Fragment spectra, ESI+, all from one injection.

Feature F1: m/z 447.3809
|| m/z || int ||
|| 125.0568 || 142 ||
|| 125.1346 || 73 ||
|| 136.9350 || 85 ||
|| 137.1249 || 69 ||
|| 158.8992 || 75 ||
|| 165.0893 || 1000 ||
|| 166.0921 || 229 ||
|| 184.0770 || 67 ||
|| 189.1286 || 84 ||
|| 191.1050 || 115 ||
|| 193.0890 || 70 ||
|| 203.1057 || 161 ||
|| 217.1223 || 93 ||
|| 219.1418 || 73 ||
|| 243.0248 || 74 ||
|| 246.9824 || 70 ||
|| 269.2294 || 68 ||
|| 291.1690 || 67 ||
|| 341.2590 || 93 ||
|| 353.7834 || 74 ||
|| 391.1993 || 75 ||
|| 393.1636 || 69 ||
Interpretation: Ion formula probably C29H51O3+. This scan alone may not settle the call. Much of the strong signal is not assigned to this ion. Retention time: 9.1 min.

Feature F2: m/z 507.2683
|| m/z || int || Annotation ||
|| 137.1410 || 82 ||  ||
|| 140.0690 || 158 ||  ||
|| 155.0085 || 148 ||  ||
|| 175.0479 || 89 || C5H13NaO3P+ ||
|| 176.9908 || 425 || C3H7NaO5P+ ||
|| 184.0717 || 140 || C9H12O4+• ||
|| 195.0023 || 1000 || C3H9NaO6P+ ||
|| 195.0447 || 88 ||  ||
|| 196.0069 || 113 ||  ||
|| 269.0415 || 167 ||  ||
|| 276.0757 || 79 ||  ||
|| 285.0912 || 87 ||  ||
|| 313.2733 || 720 || C19H37O3+ ||
|| 314.2753 || 147 ||  ||
|| 337.2703 || 166 || C19H38NaO3+ ||
|| 353.3531 || 81 ||  ||
|| 355.2115 || 113 || C19H31O6+ ||
|| 415.2247 || 114 || C21H36O6P+ ||
|| 431.7706 || 82 ||  ||
|| 433.2301 || 93 || C19H39NaO7P+ ||
|| 489.2611 || 122 ||  ||
|| 507.2685 || 572 || C22H45NaO9P+ (precursor) ||
Interpretation: A weak lead: LPG 16:0, C22H45O9P, [M+Na]+. Retention time: 9.4 min.

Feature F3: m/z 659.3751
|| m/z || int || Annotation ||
|| 103.0342 || 139 ||  ||
|| 113.1442 || 80 ||  ||
|| 169.0460 || 84 || C6H10NaO4+ ||
|| 169.1985 || 88 ||  ||
|| 322.0313 || 92 ||  ||
|| 333.2314 || 80 ||  ||
|| 335.2098 || 106 ||  ||
|| 337.1781 || 148 || C22H25O3+ ||
|| 337.2618 || 127 ||  ||
|| 338.2576 || 80 ||  ||
|| 339.2062 || 135 ||  ||
|| 346.2690 || 222 ||  ||
|| 355.1912 || 105 ||  ||
|| 359.2037 || 95 ||  ||
|| 363.2501 || 121 ||  ||
|| 429.2091 || 83 ||  ||
|| 463.3808 || 83 ||  ||
|| 482.3670 || 161 ||  ||
|| 483.3442 || 1000 ||  ||
|| 483.4262 || 91 ||  ||
|| 484.3459 || 549 ||  ||
|| 659.3835 || 239 ||  ||
Interpretation: Ion formula probably C35H56NaO10+. Retention time: 10.3 min.

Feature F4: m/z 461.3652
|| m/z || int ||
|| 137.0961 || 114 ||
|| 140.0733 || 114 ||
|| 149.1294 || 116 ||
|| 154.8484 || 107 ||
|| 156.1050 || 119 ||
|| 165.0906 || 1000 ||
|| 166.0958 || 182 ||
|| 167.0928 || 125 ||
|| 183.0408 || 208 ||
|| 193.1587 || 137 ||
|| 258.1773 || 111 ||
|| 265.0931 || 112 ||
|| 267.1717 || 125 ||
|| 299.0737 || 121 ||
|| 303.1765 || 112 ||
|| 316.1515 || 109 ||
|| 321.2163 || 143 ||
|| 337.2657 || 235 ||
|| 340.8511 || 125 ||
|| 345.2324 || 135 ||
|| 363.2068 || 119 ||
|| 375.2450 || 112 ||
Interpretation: Small ions: 137.0961 C9H13O+. Retention time: 10.4 min.

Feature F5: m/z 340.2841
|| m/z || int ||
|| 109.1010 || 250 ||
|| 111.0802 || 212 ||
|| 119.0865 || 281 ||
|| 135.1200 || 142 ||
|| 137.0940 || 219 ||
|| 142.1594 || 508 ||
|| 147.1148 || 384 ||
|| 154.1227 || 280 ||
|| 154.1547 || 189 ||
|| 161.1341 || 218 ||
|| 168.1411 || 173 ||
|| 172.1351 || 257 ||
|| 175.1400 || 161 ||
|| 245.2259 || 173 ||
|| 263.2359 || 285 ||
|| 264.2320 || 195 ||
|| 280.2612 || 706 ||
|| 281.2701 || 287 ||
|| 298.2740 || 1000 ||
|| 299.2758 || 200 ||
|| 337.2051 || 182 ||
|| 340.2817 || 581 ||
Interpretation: The ion is C20H38NO3+. Retention time: 10.7 min.

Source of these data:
Organisms in the study include: Homo sapiens, Rattus norvegicus
MS platform: maXis
Preparation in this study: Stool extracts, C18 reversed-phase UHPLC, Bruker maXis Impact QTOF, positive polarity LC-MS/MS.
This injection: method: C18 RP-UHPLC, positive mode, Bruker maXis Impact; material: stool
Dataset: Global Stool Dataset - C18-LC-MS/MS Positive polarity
